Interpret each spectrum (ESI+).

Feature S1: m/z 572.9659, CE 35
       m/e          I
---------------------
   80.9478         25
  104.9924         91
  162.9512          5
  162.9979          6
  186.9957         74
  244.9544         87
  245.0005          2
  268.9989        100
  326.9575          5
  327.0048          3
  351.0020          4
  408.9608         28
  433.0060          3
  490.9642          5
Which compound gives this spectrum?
Reads as salt cluster ion (C12H18O12ClNa8+). Estimated probability 0.81. RT 7.0 min.

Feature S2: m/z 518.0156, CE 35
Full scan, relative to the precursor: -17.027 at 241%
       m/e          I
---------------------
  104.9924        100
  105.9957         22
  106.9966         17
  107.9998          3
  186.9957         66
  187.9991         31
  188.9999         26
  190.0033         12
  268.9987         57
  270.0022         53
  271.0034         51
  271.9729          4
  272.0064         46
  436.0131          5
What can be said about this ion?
Reads as iron adduct ion (FeC16H20N3O11S+). Estimated probability 0.55. RT 7.0 min.

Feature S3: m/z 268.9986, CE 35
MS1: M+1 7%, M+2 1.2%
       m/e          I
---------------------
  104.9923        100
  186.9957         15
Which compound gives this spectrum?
Reads as salt cluster ion (C6H9O6Na4+). Estimated probability 0.97. RT 7.0 min.

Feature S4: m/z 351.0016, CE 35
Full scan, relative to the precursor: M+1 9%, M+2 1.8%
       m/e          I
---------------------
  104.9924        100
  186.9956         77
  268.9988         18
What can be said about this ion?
Reads as salt cluster ion (C8H12O8Na5+). Estimated probability 0.97. RT 7.0 min.

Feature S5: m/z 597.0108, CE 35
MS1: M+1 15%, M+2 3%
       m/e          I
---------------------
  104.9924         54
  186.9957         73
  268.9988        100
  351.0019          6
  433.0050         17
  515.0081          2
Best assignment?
Reads as salt cluster ion (C14H21O14Na8+). Estimated probability 0.94. RT 7.0 min.

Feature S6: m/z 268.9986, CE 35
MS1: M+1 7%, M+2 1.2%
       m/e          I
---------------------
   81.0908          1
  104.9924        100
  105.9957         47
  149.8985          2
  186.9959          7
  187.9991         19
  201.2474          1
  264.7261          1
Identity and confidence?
Reads as salt cluster ion (C6H9O6Na4+). Estimated probability 0.97. RT 7.0 min.

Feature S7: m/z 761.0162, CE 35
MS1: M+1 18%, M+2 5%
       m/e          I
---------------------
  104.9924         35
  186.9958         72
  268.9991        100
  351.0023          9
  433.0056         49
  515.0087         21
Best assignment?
Reads as salt cluster ion (C18H27O18Na10+). Estimated probability 0.63. RT 7.0 min.

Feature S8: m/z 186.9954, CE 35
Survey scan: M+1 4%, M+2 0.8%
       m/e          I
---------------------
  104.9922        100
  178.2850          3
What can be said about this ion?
Reads as salt cluster ion (C4H6O4Na3+). A better scan would help confirm this. Estimated probability 0.93. RT 7.0 min.

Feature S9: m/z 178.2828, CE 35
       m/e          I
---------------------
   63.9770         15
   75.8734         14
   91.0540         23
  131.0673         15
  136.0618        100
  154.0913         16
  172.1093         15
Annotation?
Unassigned. RT 7.0 min.

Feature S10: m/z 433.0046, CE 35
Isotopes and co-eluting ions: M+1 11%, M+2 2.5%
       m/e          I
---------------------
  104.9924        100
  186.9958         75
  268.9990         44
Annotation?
Reads as salt cluster ion (C10H15O10Na6+). Estimated probability 0.87. RT 7.1 min.

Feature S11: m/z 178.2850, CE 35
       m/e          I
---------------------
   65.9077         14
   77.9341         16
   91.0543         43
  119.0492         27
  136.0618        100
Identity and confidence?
No confident match or formula. RT 7.1 min.

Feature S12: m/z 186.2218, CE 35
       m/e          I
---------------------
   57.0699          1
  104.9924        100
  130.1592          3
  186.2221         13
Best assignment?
Best ion formula, uncertain: C12H28N+. Much of the strong signal is not assigned to this ion. RT 7.1 min.

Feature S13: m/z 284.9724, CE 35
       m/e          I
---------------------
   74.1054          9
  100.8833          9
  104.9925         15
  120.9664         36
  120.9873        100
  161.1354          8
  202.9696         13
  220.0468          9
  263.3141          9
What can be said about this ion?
Reads as inorganic or metal-containing ion. A better scan would help confirm this. Estimated probability 0.78. RT 7.1 min.

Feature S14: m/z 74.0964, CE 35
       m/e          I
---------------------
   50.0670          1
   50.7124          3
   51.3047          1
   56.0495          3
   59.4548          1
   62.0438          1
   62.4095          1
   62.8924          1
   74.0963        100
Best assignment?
The ion is C4H12N+. RT 7.1 min.

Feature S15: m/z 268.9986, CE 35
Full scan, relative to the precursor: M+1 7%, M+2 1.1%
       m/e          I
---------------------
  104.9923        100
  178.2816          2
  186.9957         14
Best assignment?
Reads as salt cluster ion (C6H9O6Na4+). Estimated probability 0.97. RT 7.1 min.

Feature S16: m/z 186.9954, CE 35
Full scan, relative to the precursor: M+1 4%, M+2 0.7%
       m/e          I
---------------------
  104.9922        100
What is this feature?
Reads as salt cluster ion (C4H6O4Na3+). A better scan would help confirm this. Estimated probability 0.93. RT 7.1 min.

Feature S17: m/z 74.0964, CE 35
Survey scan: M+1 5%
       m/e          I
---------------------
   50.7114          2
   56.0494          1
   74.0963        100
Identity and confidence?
Best ion formula, uncertain: C4H12N+. A better scan would help confirm this. RT 7.2 min.

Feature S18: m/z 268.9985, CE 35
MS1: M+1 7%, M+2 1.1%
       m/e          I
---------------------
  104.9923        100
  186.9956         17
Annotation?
Reads as salt cluster ion (C6H9O6Na4+). Estimated probability 0.97. RT 7.2 min.

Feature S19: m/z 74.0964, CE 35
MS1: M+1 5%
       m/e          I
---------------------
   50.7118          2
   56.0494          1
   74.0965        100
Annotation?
The ion is C4H12N+. A better scan would help confirm this. RT 7.3 min.

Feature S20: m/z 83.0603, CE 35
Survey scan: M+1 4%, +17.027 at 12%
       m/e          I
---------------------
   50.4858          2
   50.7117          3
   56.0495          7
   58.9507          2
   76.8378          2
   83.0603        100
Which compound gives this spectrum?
The ion is C4H7N2+. A better scan would help confirm this. RT 7.3 min.

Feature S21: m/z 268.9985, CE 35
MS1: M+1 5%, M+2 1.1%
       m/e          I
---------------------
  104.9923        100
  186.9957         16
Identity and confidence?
Reads as salt cluster ion (C6H9O6Na4+). Estimated probability 0.97. RT 7.3 min.

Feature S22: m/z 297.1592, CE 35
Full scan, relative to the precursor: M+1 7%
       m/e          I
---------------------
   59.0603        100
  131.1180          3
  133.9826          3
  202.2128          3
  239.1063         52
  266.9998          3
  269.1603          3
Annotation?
Ranked ion formulas (unconfirmed): C18H21N2O2+ 0.58. The first would be C18H20N2O2 as [M+H]+. Assuming C18H21N2O2+: main product ions: 239.1063 C16H15O2+, 59.0603 C2H7N2+. RT 7.3 min.

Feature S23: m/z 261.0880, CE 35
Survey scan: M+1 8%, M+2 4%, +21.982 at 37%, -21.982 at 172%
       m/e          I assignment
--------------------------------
   84.0808          2 C5H10N+ (loss of C3H8NNaO4S)
  100.0758          2 C5H10NO+ (loss of C3H8NNaO3S)
  112.0995          1
  128.0945          1
  131.1180          1 C6H15N2O+ (loss of C2H3NaO3S)
  143.1180          1 C7H15N2O+ (loss of CH3NaO3S)
  157.1337          7 C8H17N2O+ (loss of HNaO3S)
  174.0197          1 C4H9NNaO3S+ (loss of C4H9NO)
  261.0883        100 C8H18N2NaO4S+ (precursor)
What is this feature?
[M+Na]+ of C8H18N2O4S, probably 4-(2-Hydroxyethyl)-1-piperazineethanesulfonic acid, O=S(=O)(O)CCN1CCN(CCO)CC1. Likely class: Diazinanes. Estimated probability 0.88. RT 7.3 min.
Structure candidates for C8H18N2O4S [M+Na]+, most likely first: 4-(2-Hydroxyethyl)-1-piperazineethanesulfonic acid, O=S(=O)(O)CCN1CCN(CCO)CC1: 0.88 | not listed: 0.12

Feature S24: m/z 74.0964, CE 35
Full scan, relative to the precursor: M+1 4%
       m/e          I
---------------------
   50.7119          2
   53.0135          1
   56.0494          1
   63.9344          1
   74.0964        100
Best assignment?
The ion is C4H12N+. May be an in-source fragment. RT 7.4 min.

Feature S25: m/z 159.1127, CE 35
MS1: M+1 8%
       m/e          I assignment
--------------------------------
   56.0495          2
   58.0650          2
   70.0650          8 C4H8N+ (loss of C3H7NO2)
   73.0283          2
   84.0807          3
   87.0915          2
   88.0756         16 C4H10NO+ (loss of C3H5NO)
   98.0599          4
  100.0757          2
  113.1073          4 C6H13N2+ (loss of CH2O2)
  116.0706          2
  129.1021          3
  131.1178        100 C6H15N2O+ (loss of CO)
  159.1128         25 C7H15N2O2+ (precursor)
Which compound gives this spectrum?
[M+H]+ of C7H14N2O2, probably 4-(2-hydroxyethyl)piperazine-1-carbaldehyde, O=CN1CCN(CCO)CC1. Likely class: Diazinanes. Estimated probability 0.74. RT 7.4 min.
Structure candidates for C7H14N2O2 [M+H]+, most likely first: 4-(2-hydroxyethyl)piperazine-1-carbaldehyde, O=CN1CCN(CCO)CC1: 0.74 | 1-(2-hydroxyethyl)-3-methylpiperazin-2-one, CC1NCCN(CCO)C1=O: 0.03 | not listed: 0.23

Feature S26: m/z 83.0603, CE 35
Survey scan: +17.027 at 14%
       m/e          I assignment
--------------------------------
   51.3488          2
   56.0494          8 C3H6N+ (loss of HCN)
   56.5744          2
   59.1798          2
   79.4589          2
   83.0603        100 C4H7N2+ (precursor)
Identity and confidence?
C4H7N2+; most likely C4H6N2 as [M+H]+. No structure assigned. A better scan would help confirm this. Estimated probability 0.89. RT 7.4 min.
Structure candidates for C4H6N2 [M+H]+, most likely first: Fomepizole, Cc1cn[nH]c1: 0.33 | 1-Methylimidazole, Cn1ccnc1: 0.09 | 4-methylimidazole, Cc1cnc[nH]1: 0.03 | not listed: 0.55

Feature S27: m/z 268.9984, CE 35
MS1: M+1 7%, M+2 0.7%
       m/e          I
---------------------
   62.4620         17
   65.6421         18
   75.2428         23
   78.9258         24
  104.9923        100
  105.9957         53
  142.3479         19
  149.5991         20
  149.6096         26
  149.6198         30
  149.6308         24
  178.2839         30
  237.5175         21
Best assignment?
Reads as salt cluster ion (C6H9O6Na4+). A better scan would help confirm this. Estimated probability 0.95. RT 7.4 min.

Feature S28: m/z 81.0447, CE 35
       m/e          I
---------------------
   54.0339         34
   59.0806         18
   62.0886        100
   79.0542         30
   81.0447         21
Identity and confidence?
Best ion formula, uncertain: C4H5N2+. Much of the strong signal is not assigned to this ion. The spectrum may be mixed. RT 7.6 min.

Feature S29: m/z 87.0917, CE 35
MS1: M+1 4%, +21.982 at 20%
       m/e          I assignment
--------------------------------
   59.0604          7 C2H7N2+ (loss of C2H4)
   60.0443          3
   70.0650          6 C4H8N+ (loss of NH3)
   71.8819          2
   87.0917        100 C4H11N2+ (precursor)
Identity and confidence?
C4H11N2+; most likely C4H10N2 as [M+H]+. No structure assigned. Estimated probability 0.87. RT 7.6 min.
Structure candidates for C4H10N2 [M+H]+, most likely first: Piperazine, C1CNCCN1: 0.23 | 2-methylazetidin-2-amine, CC1(N)CCN1: 0.05 | pyrrolidin-3-amine, NC1CCNC1: 0.04 | not listed: 0.68

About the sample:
Species: Homo sapiens
Instrument: Thermo Orbitrap Fusion Lumos Tribrid
Method: HILIC positive mode
Material: pre-infusion CD19 CAR-T cells
Clinical group: leukemia
Sample: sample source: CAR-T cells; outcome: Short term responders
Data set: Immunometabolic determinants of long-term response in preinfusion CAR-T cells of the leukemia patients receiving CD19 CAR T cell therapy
